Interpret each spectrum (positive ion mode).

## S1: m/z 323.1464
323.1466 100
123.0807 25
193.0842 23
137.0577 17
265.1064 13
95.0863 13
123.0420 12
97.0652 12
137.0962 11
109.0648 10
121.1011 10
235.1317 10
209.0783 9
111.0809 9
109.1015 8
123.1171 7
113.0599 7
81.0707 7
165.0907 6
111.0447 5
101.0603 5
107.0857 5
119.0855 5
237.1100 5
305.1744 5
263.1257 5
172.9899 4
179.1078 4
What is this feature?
Likely formula C15H24O6 ([M+Na]+, ion C15H24NaO6+). RT = 6.2 min.
Peak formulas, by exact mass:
  81.0707 C6H9+
  95.0863 C7H11+
  97.0652 C6H9O+
  101.0603 C5H9O2+
  107.0857 C8H11+
  109.0648 C7H9O+
  109.1015 C8H13+
  111.0447 C6H7O2+
  111.0809 C7H11O+
  113.0599 C6H9O2+
  119.0855 C9H11+
  165.0907 C10H13O2+
  179.1078 C11H15O2+
  193.0842 C9H14NaO3+
  209.0783 C9H14NaO4+
  235.1317 C12H20NaO3+ (loss of C3H4O3)
  237.1100 C11H18NaO4+ (loss of C4H6O2)
  263.1257 C13H20NaO4+ (loss of C2H4O2)
  265.1064 C12H18NaO5+ (loss of C3H6O)
  323.1466 precursor

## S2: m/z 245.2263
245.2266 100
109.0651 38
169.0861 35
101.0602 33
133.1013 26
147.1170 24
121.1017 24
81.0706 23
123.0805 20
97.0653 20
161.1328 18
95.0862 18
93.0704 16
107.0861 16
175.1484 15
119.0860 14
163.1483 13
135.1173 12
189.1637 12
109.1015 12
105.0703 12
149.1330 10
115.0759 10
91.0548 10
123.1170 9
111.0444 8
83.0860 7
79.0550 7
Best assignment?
The ion is C18H29+. RT = 6.4 min.
Peak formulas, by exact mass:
  79.0550 C6H7+
  81.0706 C6H9+
  83.0860 C6H11+
  91.0548 C7H7+
  93.0704 C7H9+
  95.0862 C7H11+
  105.0703 C8H9+
  107.0861 C8H11+
  109.1015 C8H13+
  119.0860 C9H11+
  133.1013 C10H13+
  135.1173 C10H15+
  147.1170 C11H15+ (loss of C7H14)
  149.1330 C11H17+ (loss of C7H12)
  161.1328 C12H17+ (loss of C6H12)
  163.1483 C12H19+ (loss of C6H10)
  175.1484 C13H19+ (loss of C5H10)
  189.1637 C14H21+ (loss of C4H8)
  245.2266 precursor

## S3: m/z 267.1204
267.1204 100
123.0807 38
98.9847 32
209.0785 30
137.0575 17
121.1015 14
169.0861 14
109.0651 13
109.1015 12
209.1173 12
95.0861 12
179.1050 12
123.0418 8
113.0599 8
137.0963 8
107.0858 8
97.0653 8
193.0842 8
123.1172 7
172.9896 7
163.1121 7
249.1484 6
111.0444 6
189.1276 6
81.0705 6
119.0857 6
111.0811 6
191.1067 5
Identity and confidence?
Likely formula C12H20O5 ([M+Na]+, ion C12H20NaO5+). A better scan would help confirm this. RT = 6.2 min.
Peak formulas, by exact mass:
  81.0705 C6H9+
  95.0861 C7H11+
  97.0653 C6H9O+
  107.0858 C8H11+
  109.0651 C7H9O+
  109.1015 C8H13+
  111.0444 C6H7O2+
  111.0811 C7H11O+
  113.0599 C6H9O2+
  119.0857 C9H11+
  163.1121 C11H15O+
  169.0861 C9H13O3+ (loss of C3H7NaO2)
  179.1050 C9H16NaO2+ (loss of C3H4O3)
  191.1067 C12H15O2+ (loss of H5NaO3)
  193.0842 C9H14NaO3+ (loss of C3H6O2)
  209.0785 C9H14NaO4+ (loss of C3H6O)
  209.1173 C12H17O3+ (loss of H3NaO2)
  267.1204 precursor

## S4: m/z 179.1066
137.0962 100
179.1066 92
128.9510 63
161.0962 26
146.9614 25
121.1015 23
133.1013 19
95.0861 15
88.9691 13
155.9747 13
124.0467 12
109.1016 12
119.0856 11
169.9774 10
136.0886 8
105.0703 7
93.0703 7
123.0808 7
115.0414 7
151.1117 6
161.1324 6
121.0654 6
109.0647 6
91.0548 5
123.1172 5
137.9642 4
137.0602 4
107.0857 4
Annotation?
Likely formula C11H14O2 ([M+H]+, ion C11H15O2+). RT = 6.3 min.
Peak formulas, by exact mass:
  91.0548 C7H7+ (loss of C4H8O2)
  93.0703 C7H9+ (loss of C4H6O2)
  95.0861 C7H11+ (loss of C4H4O2)
  105.0703 C8H9+ (loss of C3H6O2)
  107.0857 C8H11+ (loss of C3H4O2)
  109.0647 C7H9O+ (loss of C4H6O)
  109.1016 C8H13+ (loss of C3H2O2)
  119.0856 C9H11+ (loss of C2H4O2)
  121.0654 C8H9O+ (loss of C3H6O)
  133.1013 C10H13+ (loss of CH2O2)
  151.1117 C10H15O+ (loss of CO)
  161.0962 C11H13O+ (loss of H2O)
  179.1066 precursor

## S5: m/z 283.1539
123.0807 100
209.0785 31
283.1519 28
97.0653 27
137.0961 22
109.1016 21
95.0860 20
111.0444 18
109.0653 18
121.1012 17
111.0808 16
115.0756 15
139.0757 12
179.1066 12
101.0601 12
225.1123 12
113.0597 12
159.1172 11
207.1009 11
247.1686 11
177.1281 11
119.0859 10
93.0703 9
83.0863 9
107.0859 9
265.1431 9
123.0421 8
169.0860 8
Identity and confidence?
Likely formula C15H22O5 ([M+H]+, ion C15H23O5+). RT = 6.3 min.
Peak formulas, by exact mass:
  83.0863 C6H11+
  93.0703 C7H9+
  95.0860 C7H11+
  97.0653 C6H9O+
  101.0601 C5H9O2+
  107.0859 C8H11+
  109.0653 C7H9O+
  109.1016 C8H13+
  111.0444 C6H7O2+
  111.0808 C7H11O+
  113.0597 C6H9O2+
  115.0756 C6H11O2+
  119.0859 C9H11+
  139.0757 C8H11O2+
  159.1172 C12H15+
  169.0860 C9H13O3+
  177.1281 C12H17O+
  179.1066 C11H15O2+
  225.1123 C12H17O4+ (loss of C3H6O)
  283.1519 precursor
Ranked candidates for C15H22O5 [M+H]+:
  artemisinin, CC1CCC2C(C)C(=O)OC3OC4(C)CCC1C32OO4 (35%)
  CC(C=CC1(O)C2(C)COC1(C)CC(O)C2)=CC(=O)O (9%)
  CC1CCC23OOC(C)(O2)C2OC3(C1)C(C)C(=O)C2C (5%)
  something else (51%)

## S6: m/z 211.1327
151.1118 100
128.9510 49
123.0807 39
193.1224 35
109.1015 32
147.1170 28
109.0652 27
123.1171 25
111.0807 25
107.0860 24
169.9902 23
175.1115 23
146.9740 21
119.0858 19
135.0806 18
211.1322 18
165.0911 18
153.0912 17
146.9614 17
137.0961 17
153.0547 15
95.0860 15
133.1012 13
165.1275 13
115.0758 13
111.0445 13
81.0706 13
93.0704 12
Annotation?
Likely formula C12H18O3 ([M+H]+, ion C12H19O3+). A better scan would help confirm this. RT = 6.3 min.
Peak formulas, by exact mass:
  81.0706 C6H9+
  93.0704 C7H9+
  95.0860 C7H11+
  107.0860 C8H11+
  109.0652 C7H9O+
  109.1015 C8H13+
  111.0445 C6H7O2+
  111.0807 C7H11O+
  115.0758 C6H11O2+ (loss of C6H8O)
  119.0858 C9H11+ (loss of C3H8O3)
  133.1012 C10H13+ (loss of C2H6O3)
  135.0806 C9H11O+ (loss of C3H8O2)
  147.1170 C11H15+ (loss of CH2O2 + H2O)
  151.1118 C10H15O+ (loss of C2H4O2)
  153.0547 C8H9O3+ (loss of C4H10)
  153.0912 C9H13O2+ (loss of C3H6O)
  165.0911 C10H13O2+ (loss of C2H6O)
  165.1275 C11H17O+ (loss of CH2O2)
  175.1115 C12H15O+ (loss of 2 H2O)
  193.1224 C12H17O2+ (loss of H2O)
  211.1322 precursor

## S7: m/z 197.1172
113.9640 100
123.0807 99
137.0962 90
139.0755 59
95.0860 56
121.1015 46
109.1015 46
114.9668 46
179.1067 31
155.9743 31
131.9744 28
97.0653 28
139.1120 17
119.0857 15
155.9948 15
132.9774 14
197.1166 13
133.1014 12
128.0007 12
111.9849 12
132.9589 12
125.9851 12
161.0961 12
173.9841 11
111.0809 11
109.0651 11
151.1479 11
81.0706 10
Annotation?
The ion is C11H17O3+. RT = 6.2 min.
Peak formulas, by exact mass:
  81.0706 C6H9+
  95.0860 C7H11+
  97.0653 C6H9O+
  109.0651 C7H9O+ (loss of C4H8O2)
  109.1015 C8H13+ (loss of C3H4O3)
  111.0809 C7H11O+ (loss of C4H6O2)
  119.0857 C9H11+ (loss of C2H6O3)
  133.1014 C10H13+ (loss of CH2O2 + H2O)
  139.0755 C8H11O2+ (loss of C3H6O)
  139.1120 C9H15O+ (loss of C2H2O2)
  161.0961 C11H13O+ (loss of 2 H2O)
  179.1067 C11H15O2+ (loss of H2O)
  197.1166 precursor

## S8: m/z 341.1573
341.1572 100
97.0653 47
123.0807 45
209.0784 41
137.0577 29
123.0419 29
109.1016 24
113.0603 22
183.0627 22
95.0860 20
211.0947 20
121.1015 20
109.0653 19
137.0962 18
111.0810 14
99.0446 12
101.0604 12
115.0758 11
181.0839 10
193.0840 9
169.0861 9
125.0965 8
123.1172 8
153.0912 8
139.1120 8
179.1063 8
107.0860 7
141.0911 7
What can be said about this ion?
Likely formula C15H26O7 ([M+Na]+, ion C15H26NaO7+). RT = 6.2 min.
Peak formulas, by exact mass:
  95.0860 C7H11+
  97.0653 C6H9O+
  99.0446 C5H7O2+
  101.0604 C5H9O2+
  107.0860 C8H11+
  109.0653 C7H9O+
  109.1016 C8H13+
  111.0810 C7H11O+
  113.0603 C6H9O2+
  115.0758 C6H11O2+
  125.0965 C8H13O+
  139.1120 C9H15O+
  141.0911 C8H13O2+
  153.0912 C9H13O2+
  169.0861 C9H13O3+
  181.0839 C8H14NaO3+
  183.0627 C7H12NaO4+
  193.0840 C9H14NaO3+
  209.0784 C9H14NaO4+
  211.0947 C9H16NaO4+
  341.1572 precursor

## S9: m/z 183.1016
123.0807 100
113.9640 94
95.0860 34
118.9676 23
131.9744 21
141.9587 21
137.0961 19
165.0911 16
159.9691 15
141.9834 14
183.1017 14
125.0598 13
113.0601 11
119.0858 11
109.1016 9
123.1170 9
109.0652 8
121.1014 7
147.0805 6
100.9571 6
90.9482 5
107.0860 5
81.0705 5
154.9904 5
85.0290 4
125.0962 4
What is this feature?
Likely formula C10H14O3 ([M+H]+, ion C10H15O3+). RT = 6.2 min.
Peak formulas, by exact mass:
  81.0705 C6H9+
  85.0290 C4H5O2+ (loss of C6H10O)
  95.0860 C7H11+ (loss of C3H4O3)
  107.0860 C8H11+ (loss of C2H4O3)
  109.0652 C7H9O+ (loss of C3H6O2)
  109.1016 C8H13+ (loss of C2H2O3)
  113.0601 C6H9O2+ (loss of C4H6O)
  119.0858 C9H11+ (loss of CH2O2 + H2O)
  125.0598 C7H9O2+ (loss of C3H6O)
  125.0962 C8H13O+ (loss of C2H2O2)
  147.0805 C10H11O+ (loss of 2 H2O)
  165.0911 C10H13O2+ (loss of H2O)
  183.1017 precursor

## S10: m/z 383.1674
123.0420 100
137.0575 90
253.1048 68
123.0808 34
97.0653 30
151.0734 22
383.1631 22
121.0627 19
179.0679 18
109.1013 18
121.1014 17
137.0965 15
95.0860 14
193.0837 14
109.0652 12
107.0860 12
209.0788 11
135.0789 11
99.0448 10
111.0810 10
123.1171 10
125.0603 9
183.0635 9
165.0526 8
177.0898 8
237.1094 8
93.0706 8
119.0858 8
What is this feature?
Ion formula probably C17H28NaO8+. RT = 6.3 min.
Peak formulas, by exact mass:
  93.0706 C7H9+
  95.0860 C7H11+
  97.0653 C6H9O+
  99.0448 C5H7O2+
  107.0860 C8H11+
  109.0652 C7H9O+
  109.1013 C8H13+
  111.0810 C7H11O+
  119.0858 C9H11+
  121.0627 C6H10NaO+
  125.0603 C7H9O2+
  135.0789 C7H12NaO+
  151.0734 C7H12NaO2+
  165.0526 C7H10NaO3+
  177.0898 C9H14NaO2+
  179.0679 C8H12NaO3+
  183.0635 C7H12NaO4+
  193.0837 C9H14NaO3+
  209.0788 C9H14NaO4+
  253.1048 C11H18NaO5+

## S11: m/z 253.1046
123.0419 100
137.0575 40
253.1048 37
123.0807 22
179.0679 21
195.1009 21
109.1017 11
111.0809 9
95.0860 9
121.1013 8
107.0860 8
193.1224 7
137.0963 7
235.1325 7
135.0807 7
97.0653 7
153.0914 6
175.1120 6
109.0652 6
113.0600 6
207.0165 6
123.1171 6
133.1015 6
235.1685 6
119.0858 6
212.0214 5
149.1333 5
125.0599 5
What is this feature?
Ion formula probably C11H18NaO5+. RT = 6.2 min.
Peak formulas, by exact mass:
  95.0860 C7H11+
  97.0653 C6H9O+
  107.0860 C8H11+
  109.0652 C7H9O+
  109.1017 C8H13+
  111.0809 C7H11O+
  113.0600 C6H9O2+
  119.0858 C9H11+
  125.0599 C7H9O2+
  133.1015 C10H13+
  135.0807 C9H11O+
  153.0914 C9H13O2+
  179.0679 C8H12NaO3+ (loss of C3H6O2)
  253.1048 precursor

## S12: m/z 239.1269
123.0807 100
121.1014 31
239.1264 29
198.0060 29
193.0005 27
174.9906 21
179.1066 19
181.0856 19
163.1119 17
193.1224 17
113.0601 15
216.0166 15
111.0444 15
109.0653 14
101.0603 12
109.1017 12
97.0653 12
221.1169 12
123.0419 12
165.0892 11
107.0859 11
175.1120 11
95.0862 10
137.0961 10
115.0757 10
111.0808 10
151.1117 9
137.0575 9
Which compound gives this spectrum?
Likely formula C13H18O4 ([M+H]+, ion C13H19O4+). RT = 6.5 min.
Peak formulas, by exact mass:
  95.0862 C7H11+
  97.0653 C6H9O+
  101.0603 C5H9O2+
  107.0859 C8H11+
  109.0653 C7H9O+
  109.1017 C8H13+
  111.0444 C6H7O2+
  111.0808 C7H11O+
  113.0601 C6H9O2+
  115.0757 C6H11O2+
  151.1117 C10H15O+ (loss of C3H4O3)
  163.1119 C11H15O+ (loss of C2H4O3)
  175.1120 C12H15O+ (loss of CH2O2 + H2O)
  179.1066 C11H15O2+ (loss of C2H4O2)
  193.1224 C12H17O2+ (loss of CH2O2)
  239.1264 precursor

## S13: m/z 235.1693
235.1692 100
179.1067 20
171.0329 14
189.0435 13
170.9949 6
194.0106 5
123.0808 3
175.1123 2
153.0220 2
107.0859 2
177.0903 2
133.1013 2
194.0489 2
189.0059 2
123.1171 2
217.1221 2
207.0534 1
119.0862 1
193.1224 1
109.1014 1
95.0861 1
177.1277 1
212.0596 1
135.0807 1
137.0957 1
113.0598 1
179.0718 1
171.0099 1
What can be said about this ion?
Likely formula C15H22O2 ([M+H]+, ion C15H23O2+). RT = 6.3 min

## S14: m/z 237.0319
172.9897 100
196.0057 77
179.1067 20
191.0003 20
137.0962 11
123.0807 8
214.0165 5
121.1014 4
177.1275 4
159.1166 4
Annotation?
Likely iron adduct ion: FeC9H13N2O2+. RT = 6.2 min

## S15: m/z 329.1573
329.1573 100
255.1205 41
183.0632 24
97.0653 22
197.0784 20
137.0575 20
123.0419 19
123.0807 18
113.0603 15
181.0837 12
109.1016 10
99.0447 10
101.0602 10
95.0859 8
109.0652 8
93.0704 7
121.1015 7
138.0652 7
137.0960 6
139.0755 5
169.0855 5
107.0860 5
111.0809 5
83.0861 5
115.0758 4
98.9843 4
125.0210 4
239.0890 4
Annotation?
Ion formula probably C14H26NaO7+. This ion alone may not settle the call. RT = 6.2 min.
Peak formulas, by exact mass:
  83.0861 C6H11+
  93.0704 C7H9+
  95.0859 C7H11+
  97.0653 C6H9O+
  99.0447 C5H7O2+
  101.0602 C5H9O2+
  107.0860 C8H11+
  109.0652 C7H9O+
  109.1016 C8H13+
  111.0809 C7H11O+
  113.0603 C6H9O2+
  115.0758 C6H11O2+
  125.0210 C4H6NaO3+
  139.0755 C8H11O2+
  181.0837 C8H14NaO3+
  183.0632 C7H12NaO4+
  197.0784 C8H14NaO4+
  239.0890 C10H16NaO5+ (loss of C4H10O2)
  255.1205 C11H20NaO5+ (loss of C3H6O2)
  329.1573 precursor

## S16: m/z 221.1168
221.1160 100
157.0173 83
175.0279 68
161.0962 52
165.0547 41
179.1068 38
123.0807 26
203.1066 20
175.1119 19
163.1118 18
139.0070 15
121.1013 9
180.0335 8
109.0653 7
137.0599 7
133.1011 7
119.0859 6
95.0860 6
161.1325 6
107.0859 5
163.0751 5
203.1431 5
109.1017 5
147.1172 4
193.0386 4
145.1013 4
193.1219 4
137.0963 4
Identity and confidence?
Mass differences fit H2O to 203.1066, C2H2O to 179.1068, C4H8 to 165.0547, C2H4O2 to 161.0962. Fragments with one fitting formula: 161.1325 C12H17+, 147.1172 C11H15+, 145.1013 C11H13+, 133.1011 C10H13+, 119.0859 C9H11+, 109.1017 C8H13+, 109.0653 C7H9O+, 107.0859 C8H11+, 95.0860 C7H11+. Formula: undetermined. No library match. RT = 6.4 min

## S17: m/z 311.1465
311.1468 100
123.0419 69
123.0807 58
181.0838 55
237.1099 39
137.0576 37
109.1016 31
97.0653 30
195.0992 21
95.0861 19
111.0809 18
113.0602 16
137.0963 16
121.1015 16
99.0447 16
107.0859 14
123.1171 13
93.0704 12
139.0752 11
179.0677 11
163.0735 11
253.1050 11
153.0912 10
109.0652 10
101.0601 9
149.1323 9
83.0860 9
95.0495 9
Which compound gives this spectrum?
Ion formula probably C14H24NaO6+. RT = 6.3 min.
Peak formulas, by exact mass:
  83.0860 C6H11+
  93.0704 C7H9+
  95.0495 C6H7O+
  95.0861 C7H11+
  97.0653 C6H9O+
  99.0447 C5H7O2+
  101.0601 C5H9O2+
  107.0859 C8H11+
  109.0652 C7H9O+
  109.1016 C8H13+
  111.0809 C7H11O+
  113.0602 C6H9O2+
  139.0752 C8H11O2+
  149.1323 C11H17+
  153.0912 C9H13O2+
  163.0735 C8H12NaO2+
  179.0677 C8H12NaO3+
  181.0838 C8H14NaO3+
  195.0992 C9H16NaO3+
  237.1099 C11H18NaO4+ (loss of C3H6O2)
  253.1050 C11H18NaO5+ (loss of C3H6O)
  311.1468 precursor

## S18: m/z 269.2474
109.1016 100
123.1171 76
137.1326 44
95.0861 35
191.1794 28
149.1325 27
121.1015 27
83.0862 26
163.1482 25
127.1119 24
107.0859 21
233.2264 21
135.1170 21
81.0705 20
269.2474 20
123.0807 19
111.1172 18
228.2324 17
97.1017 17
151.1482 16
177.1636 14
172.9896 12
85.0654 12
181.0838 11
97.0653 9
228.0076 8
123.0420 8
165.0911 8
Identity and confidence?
Likely formula C17H32O2 ([M+H]+, ion C17H33O2+). RT = 6.5 min.
Peak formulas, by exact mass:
  81.0705 C6H9+
  83.0862 C6H11+
  85.0654 C5H9O+
  95.0861 C7H11+
  97.0653 C6H9O+
  97.1017 C7H13+
  107.0859 C8H11+
  109.1016 C8H13+
  111.1172 C8H15+
  127.1119 C8H15O+
  135.1170 C10H15+
  137.1326 C10H17+
  151.1482 C11H19+
  191.1794 C14H23+ (loss of C3H10O2)
  233.2264 C17H29+ (loss of 2 H2O)
  269.2474 precursor

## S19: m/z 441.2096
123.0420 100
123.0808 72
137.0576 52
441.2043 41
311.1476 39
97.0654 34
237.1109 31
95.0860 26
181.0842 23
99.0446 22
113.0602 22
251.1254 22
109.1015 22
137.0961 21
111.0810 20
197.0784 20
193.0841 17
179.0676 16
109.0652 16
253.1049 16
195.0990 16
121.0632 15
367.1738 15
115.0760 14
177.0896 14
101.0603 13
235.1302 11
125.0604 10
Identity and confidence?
Likely formula C20H34O9 ([M+Na]+, ion C20H34NaO9+). RT = 6.3 min.
Peak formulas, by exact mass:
  95.0860 C7H11+
  97.0654 C6H9O+
  99.0446 C5H7O2+
  101.0603 C5H9O2+
  109.0652 C7H9O+
  109.1015 C8H13+
  111.0810 C7H11O+
  113.0602 C6H9O2+
  115.0760 C6H11O2+
  121.0632 C6H10NaO+
  125.0604 C7H9O2+
  177.0896 C9H14NaO2+
  179.0676 C8H12NaO3+
  181.0842 C8H14NaO3+
  193.0841 C9H14NaO3+
  195.0990 C9H16NaO3+
  197.0784 C8H14NaO4+
  237.1109 C11H18NaO4+
  251.1254 C12H20NaO4+
  253.1049 C11H18NaO5+
  311.1476 C14H24NaO6+
  367.1738 C17H28NaO7+ (loss of C3H6O2)

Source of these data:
Instrument: Q Exactive
Run details: method: C18 reverse phase, ESI positive, Q Exactive, microflow; run type: blank
Title: 09182020 Mouse diet study microflow
Repository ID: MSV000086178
